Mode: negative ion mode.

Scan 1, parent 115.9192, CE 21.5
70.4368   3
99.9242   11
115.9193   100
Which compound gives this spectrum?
Reads as inorganic or metal-containing ion. A better scan would help confirm this. Confidence 0.78. Elutes at 23.4 min.

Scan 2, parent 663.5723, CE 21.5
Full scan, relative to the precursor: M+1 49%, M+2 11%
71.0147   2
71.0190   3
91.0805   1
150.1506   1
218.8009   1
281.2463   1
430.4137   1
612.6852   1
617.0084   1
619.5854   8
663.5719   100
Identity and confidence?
Tentative composition C45H75O3-. A better scan would help confirm this. Elutes at 23.5 min.

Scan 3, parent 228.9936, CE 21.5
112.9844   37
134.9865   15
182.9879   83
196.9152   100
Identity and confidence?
Tentative composition C4H3F6O4-. Another ion of the same compound would help confirm this. The spectrum may be mixed. Elutes at 23.5 min.

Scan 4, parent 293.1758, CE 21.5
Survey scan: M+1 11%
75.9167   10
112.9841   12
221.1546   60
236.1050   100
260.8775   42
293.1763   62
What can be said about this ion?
Tentative composition C17H25O4-. Confidence 0.88. Elutes at 23.6 min.
Peak formulas, by exact mass: m/z 221.1546 C14H21O2- (C3H4O2 lost) | m/z 236.1050 C13H16O4-• | m/z 293.1763 precursor

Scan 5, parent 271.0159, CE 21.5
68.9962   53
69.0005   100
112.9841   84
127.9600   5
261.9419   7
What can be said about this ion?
Reads as inorganic or metal-containing ion. A better scan would help confirm this. Confidence 0.78. Elutes at 23.6 min.

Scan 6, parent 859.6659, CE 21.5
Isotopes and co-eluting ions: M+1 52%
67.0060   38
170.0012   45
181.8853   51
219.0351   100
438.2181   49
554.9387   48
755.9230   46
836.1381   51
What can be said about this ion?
Tentative composition C52H91O9-. A better scan would help confirm this. Much of the strong signal is not assigned to this ion. Elutes at 23.7 min.

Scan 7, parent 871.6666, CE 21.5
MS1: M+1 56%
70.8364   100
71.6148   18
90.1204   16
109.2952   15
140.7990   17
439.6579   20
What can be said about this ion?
Tentative composition C53H91O9-. A better scan would help confirm this. Much of the strong signal is not assigned to this ion. Elutes at 23.7 min.

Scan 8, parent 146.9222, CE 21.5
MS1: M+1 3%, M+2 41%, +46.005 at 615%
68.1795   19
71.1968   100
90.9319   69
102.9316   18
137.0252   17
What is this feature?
Reads as inorganic or metal-containing ion. A better scan would help confirm this. Confidence 0.78. Elutes at 23.8 min.

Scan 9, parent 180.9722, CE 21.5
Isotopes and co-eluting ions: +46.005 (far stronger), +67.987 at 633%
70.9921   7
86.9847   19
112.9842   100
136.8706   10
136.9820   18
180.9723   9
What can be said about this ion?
Reads as inorganic or metal-containing ion. Confidence 0.65. Elutes at 24.0 min.

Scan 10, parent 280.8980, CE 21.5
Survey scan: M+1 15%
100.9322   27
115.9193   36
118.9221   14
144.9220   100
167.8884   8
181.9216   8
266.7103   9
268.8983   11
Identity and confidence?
Reads as inorganic or metal-containing ion. Confidence 0.80. Elutes at 24.0 min.

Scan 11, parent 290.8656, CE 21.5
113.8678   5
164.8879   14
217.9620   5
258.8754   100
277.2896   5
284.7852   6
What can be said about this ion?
Reads as inorganic or metal-containing ion. Confidence 0.65. Elutes at 24.0 min.

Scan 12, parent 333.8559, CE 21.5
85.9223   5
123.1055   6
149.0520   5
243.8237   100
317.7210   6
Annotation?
Reads as inorganic or metal-containing ion. Confidence 0.65. Elutes at 24.0 min.

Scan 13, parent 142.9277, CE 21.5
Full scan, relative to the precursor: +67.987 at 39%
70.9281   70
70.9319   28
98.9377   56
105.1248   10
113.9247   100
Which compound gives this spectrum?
Reads as inorganic or metal-containing ion. Confidence 0.80. Elutes at 24.1 min.

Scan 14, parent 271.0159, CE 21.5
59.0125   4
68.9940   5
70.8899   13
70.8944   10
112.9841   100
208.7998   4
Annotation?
Reads as inorganic or metal-containing ion. A better scan would help confirm this. Confidence 0.78. Elutes at 24.1 min.

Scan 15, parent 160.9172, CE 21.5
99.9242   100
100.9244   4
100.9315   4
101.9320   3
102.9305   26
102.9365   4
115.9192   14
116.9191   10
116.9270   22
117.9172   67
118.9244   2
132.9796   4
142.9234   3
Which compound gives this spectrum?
Reads as inorganic or metal-containing ion. Confidence 0.80. The spectrum may be mixed. Elutes at 24.1 min.

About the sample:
Organism or sample type: Solanum lycopersicum
Acquired on: Thermo Q Exactive Plus Orbitrap
Study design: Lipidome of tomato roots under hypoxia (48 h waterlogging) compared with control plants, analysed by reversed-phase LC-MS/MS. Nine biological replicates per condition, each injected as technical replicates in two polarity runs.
Sample: material: roots; strain: Moneymaker; treatment: hypoxia (48 h waterlogging); extract: isopropanol/chloroform/methanol lipid extraction; method: C30 reversed phase, negative mode
Project: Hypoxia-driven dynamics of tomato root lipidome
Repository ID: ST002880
